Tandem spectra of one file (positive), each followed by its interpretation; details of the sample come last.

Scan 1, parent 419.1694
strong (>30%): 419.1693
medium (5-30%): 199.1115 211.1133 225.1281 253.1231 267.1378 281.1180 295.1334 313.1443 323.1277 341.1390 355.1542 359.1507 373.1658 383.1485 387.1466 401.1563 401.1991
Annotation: Tentative composition C22H27O8+. A better scan would help confirm this. Elutes at 369 s.
Peaks:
419.1693 C22H27O8+ (precursor)
383.1485 C22H23O6+ loss of 2 H2O
373.1658 C21H25O6+ loss of CH2O2
359.1507 C20H23O6+ loss of C2H4O2
355.1542 C21H23O5+ loss of CH2O2 + H2O
341.1390 C20H21O5+ loss of C2H6O3
323.1277 C20H19O4+ loss of C2H8O4
313.1443 C19H21O4+
295.1334 C19H19O3+
281.1180 C18H17O3+
267.1378 C18H19O2+
253.1231 C17H17O2+
225.1281 C16H17O+
199.1115 C14H15O+

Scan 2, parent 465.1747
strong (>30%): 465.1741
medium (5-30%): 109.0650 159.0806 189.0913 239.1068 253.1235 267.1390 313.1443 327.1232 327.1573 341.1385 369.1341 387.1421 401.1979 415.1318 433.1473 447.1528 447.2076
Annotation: Tentative composition C23H29O10+. A better scan would help confirm this. Elutes at 370 s.
Peaks:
465.1741 C23H29O10+ (precursor)
369.1341 C21H21O6+ loss of C2H8O4
341.1385 C20H21O5+
327.1232 C19H19O5+
313.1443 C19H21O4+
267.1390 C18H19O2+
253.1235 C17H17O2+
239.1068 C16H15O2+
189.0913 C12H13O2+
159.0806 C11H11O+
109.0650 C7H9O+

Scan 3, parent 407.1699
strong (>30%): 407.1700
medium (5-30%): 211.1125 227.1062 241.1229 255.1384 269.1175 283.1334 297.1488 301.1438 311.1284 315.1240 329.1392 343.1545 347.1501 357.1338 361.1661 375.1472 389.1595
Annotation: The ion is C21H27O8+. A better scan would help confirm this. Elutes at 371 s.
Peaks:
407.1700 C21H27O8+ (precursor)
389.1595 C21H25O7+ loss of H2O
361.1661 C20H25O6+ loss of CH2O2
357.1338 C20H21O6+ loss of CH6O2
347.1501 C19H23O6+ loss of C2H4O2
343.1545 C20H23O5+ loss of CH2O2 + H2O
329.1392 C19H21O5+ loss of C2H6O3
315.1240 C18H19O5+ loss of C3H8O3
311.1284 C19H19O4+ loss of C2H8O4
301.1438 C18H21O4+
297.1488 C19H21O3+
283.1334 C18H19O3+
269.1175 C17H17O3+
255.1384 C17H19O2+
241.1229 C16H17O2+
227.1062 C15H15O2+
211.1125 C15H15O+

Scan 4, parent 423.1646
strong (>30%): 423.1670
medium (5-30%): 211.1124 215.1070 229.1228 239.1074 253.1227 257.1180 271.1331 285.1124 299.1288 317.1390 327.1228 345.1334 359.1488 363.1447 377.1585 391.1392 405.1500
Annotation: C21H27O9+; most likely C21H26O9 as [M+H]+. No structure assigned. Elutes at 372 s.
Peaks:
423.1670 C21H27O9+ (precursor)
391.1392 C20H23O8+ loss of CH4O
363.1447 C19H23O7+ loss of C2H4O2
359.1488 C20H23O6+ loss of CH2O2 + H2O
345.1334 C19H21O6+ loss of C2H6O3
327.1228 C19H19O5+ loss of C2H8O4
317.1390 C18H21O5+
299.1288 C18H19O4+
285.1124 C17H17O4+
271.1331 C17H19O3+
257.1180 C16H17O3+
253.1227 C17H17O2+
239.1074 C16H15O2+
229.1228 C15H17O2+
215.1070 C14H15O2+
211.1124 C15H15O+

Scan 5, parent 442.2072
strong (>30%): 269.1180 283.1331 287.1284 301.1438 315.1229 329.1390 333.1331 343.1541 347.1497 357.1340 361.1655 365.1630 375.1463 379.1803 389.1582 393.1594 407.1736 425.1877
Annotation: C21H32NO9+; most likely C21H28O9 as [M+NH4]+. No structure assigned. Elutes at 374 s.
Peaks:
361.1655 C20H25O6+ loss of CH7NO3
357.1340 C20H21O6+ loss of CH11NO3
347.1497 C19H23O6+ loss of C2H9NO3
343.1541 C20H23O5+ loss of CH9NO4
333.1331 C18H21O6+
329.1390 C19H21O5+
315.1229 C18H19O5+
301.1438 C18H21O4+
283.1331 C18H19O3+

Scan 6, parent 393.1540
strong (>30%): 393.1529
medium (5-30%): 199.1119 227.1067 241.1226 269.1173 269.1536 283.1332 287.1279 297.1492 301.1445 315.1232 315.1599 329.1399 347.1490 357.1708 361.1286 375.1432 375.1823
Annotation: C20H25O8+; most likely C20H24O8 as [M+H]+. No structure assigned. Elutes at 377 s.
Peaks:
393.1529 C20H25O8+ (precursor)
375.1432 C20H23O7+ loss of H2O
361.1286 C19H21O7+ loss of CH4O
347.1490 C19H23O6+ loss of CH2O2
329.1399 C19H21O5+ loss of CH2O2 + H2O
315.1599 C19H23O4+ loss of CH2O4
315.1232 C18H19O5+ loss of C2H6O3
301.1445 C18H21O4+ loss of C2H4O4
297.1492 C19H21O3+ loss of CH4O5
287.1279 C17H19O4+
283.1332 C18H19O3+
269.1536 C18H21O2+
269.1173 C17H17O3+
241.1226 C16H17O2+
227.1067 C15H15O2+
199.1119 C14H15O+

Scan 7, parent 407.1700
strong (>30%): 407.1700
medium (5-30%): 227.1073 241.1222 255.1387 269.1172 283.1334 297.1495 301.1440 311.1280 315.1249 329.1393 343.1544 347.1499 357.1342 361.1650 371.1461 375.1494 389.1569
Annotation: C21H27O8+; most likely C21H26O8 as [M+H]+. No structure assigned. Elutes at 378 s.
Peaks:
407.1700 C21H27O8+ (precursor)
361.1650 C20H25O6+ loss of CH2O2
357.1342 C20H21O6+ loss of CH6O2
347.1499 C19H23O6+ loss of C2H4O2
343.1544 C20H23O5+ loss of CH2O2 + H2O
329.1393 C19H21O5+ loss of C2H6O3
311.1280 C19H19O4+ loss of C2H8O4
301.1440 C18H21O4+
297.1495 C19H21O3+
283.1334 C18H19O3+
269.1172 C17H17O3+
255.1387 C17H19O2+
241.1222 C16H17O2+
227.1073 C15H15O2+

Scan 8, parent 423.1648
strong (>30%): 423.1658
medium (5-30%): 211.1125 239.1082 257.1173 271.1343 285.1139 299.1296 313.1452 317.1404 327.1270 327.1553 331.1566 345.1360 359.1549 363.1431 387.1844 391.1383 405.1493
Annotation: Tentative composition C21H27O9+. Elutes at 378 s.
Peaks:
423.1658 C21H27O9+ (precursor)
391.1383 C20H23O8+ loss of CH4O
271.1343 C17H19O3+
257.1173 C16H17O3+
211.1125 C15H15O+

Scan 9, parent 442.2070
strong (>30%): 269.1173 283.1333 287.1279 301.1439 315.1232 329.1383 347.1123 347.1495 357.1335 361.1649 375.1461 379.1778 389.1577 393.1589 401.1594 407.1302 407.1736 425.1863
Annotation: C21H32NO9+; most likely C21H28O9 as [M+NH4]+. No structure assigned. Elutes at 380 s.
Peaks:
361.1649 C20H25O6+ loss of CH7NO3
357.1335 C20H21O6+ loss of CH11NO3
347.1495 C19H23O6+ loss of C2H9NO3
347.1123 C18H19O7+ loss of C3H13NO2
329.1383 C19H21O5+
315.1232 C18H19O5+
301.1439 C18H21O4+
283.1333 C18H19O3+

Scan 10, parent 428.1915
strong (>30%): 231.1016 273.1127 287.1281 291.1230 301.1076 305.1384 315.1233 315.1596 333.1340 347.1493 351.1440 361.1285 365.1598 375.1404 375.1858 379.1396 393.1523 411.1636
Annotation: C20H30NO9+; most likely C20H26O9 as [M+NH4]+. No structure assigned. Elutes at 380 s.
Peaks:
379.1396 C19H23O8+ loss of CH7NO
365.1598 C19H25O7+ loss of CH5NO2
361.1285 C19H21O7+ loss of CH9NO2
351.1440 C18H23O7+ loss of C2H7NO2
347.1493 C19H23O6+ loss of CH7NO3
333.1340 C18H21O6+ loss of C2H9NO3
315.1596 C19H23O4+
315.1233 C18H19O5+
305.1384 C17H21O5+
301.1076 C17H17O5+
291.1230 C16H19O5+
287.1281 C17H19O4+
231.1016 C14H15O3+

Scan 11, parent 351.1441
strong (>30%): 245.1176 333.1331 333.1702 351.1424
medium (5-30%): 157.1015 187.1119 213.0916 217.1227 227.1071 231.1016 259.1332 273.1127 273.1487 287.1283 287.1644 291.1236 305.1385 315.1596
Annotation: C18H23O7+; most likely C18H22O7 as [M+H]+. No structure assigned. Elutes at 382 s.
Peaks:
351.1424 C18H23O7+ (precursor)
333.1331 C18H21O6+ loss of H2O
305.1385 C17H21O5+ loss of CH2O2
291.1236 C16H19O5+ loss of C2H4O2
287.1283 C17H19O4+ loss of CH2O2 + H2O
273.1487 C17H21O3+ loss of CH2O4
273.1127 C16H17O4+ loss of C2H6O3
259.1332 C16H19O3+ loss of C2H4O4
245.1176 C15H17O3+
231.1016 C14H15O3+
227.1071 C15H15O2+
217.1227 C14H17O2+
213.0916 C14H13O2+
187.1119 C13H15O+
157.1015 C12H13+

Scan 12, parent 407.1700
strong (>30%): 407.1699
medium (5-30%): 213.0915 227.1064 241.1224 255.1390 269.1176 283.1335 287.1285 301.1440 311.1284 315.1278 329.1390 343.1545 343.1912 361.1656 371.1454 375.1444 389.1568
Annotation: C21H27O8+; most likely C21H26O8 as [M+H]+. No structure assigned. Elutes at 383 s.
Peaks:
407.1699 C21H27O8+ (precursor)
375.1444 C20H23O7+ loss of CH4O
361.1656 C20H25O6+ loss of CH2O2
343.1545 C20H23O5+ loss of CH2O2 + H2O
329.1390 C19H21O5+ loss of C2H6O3
311.1284 C19H19O4+ loss of C2H8O4
301.1440 C18H21O4+
287.1285 C17H19O4+
283.1335 C18H19O3+
269.1176 C17H17O3+
255.1390 C17H19O2+
241.1224 C16H17O2+
227.1064 C15H15O2+
213.0915 C14H13O2+

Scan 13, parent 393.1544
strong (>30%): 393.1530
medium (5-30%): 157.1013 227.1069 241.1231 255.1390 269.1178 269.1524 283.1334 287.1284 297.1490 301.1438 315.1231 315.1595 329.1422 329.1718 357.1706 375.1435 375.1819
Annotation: C20H25O8+; most likely C20H24O8 as [M+H]+. No structure assigned. Elutes at 383 s.
Peaks:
393.1530 C20H25O8+ (precursor)
375.1435 C20H23O7+ loss of H2O
315.1595 C19H23O4+ loss of CH2O4
315.1231 C18H19O5+ loss of C2H6O3
301.1438 C18H21O4+ loss of C2H4O4
297.1490 C19H21O3+ loss of CH4O5
287.1284 C17H19O4+
283.1334 C18H19O3+
269.1178 C17H17O3+
255.1390 C17H19O2+
241.1231 C16H17O2+
227.1069 C15H15O2+
157.1013 C12H13+

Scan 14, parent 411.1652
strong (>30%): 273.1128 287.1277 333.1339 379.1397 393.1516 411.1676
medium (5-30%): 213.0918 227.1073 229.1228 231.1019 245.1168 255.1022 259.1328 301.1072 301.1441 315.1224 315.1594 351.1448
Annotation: C20H27O9+; most likely C20H26O9 as [M+H]+. No structure assigned. Elutes at 384 s.
Peaks:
411.1676 C20H27O9+ (precursor)
379.1397 C19H23O8+ loss of CH4O
351.1448 C18H23O7+ loss of C2H4O2
333.1339 C18H21O6+ loss of C2H6O3
315.1594 C19H23O4+ loss of CH4O5
315.1224 C18H19O5+ loss of C2H8O4
301.1441 C18H21O4+
301.1072 C17H17O5+
287.1277 C17H19O4+
273.1128 C16H17O4+
259.1328 C16H19O3+
245.1168 C15H17O3+
231.1019 C14H15O3+
229.1228 C15H17O2+
227.1073 C15H15O2+
213.0918 C14H13O2+

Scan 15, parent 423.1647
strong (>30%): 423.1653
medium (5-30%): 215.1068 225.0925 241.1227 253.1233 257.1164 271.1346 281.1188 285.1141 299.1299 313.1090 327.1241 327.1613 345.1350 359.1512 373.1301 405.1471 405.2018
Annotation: Tentative composition C21H27O9+. Elutes at 384 s.

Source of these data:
Source given for the study: environmental samples
Mass spectrometer: Q Exactive
Study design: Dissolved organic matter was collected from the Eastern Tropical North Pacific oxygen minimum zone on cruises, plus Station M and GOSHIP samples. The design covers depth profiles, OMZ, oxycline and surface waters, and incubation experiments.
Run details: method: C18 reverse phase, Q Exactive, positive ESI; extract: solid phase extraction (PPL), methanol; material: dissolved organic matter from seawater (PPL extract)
Title: Lab ETNP 2017 and 2018
Keywords: DOM, marine metabolomes
Repository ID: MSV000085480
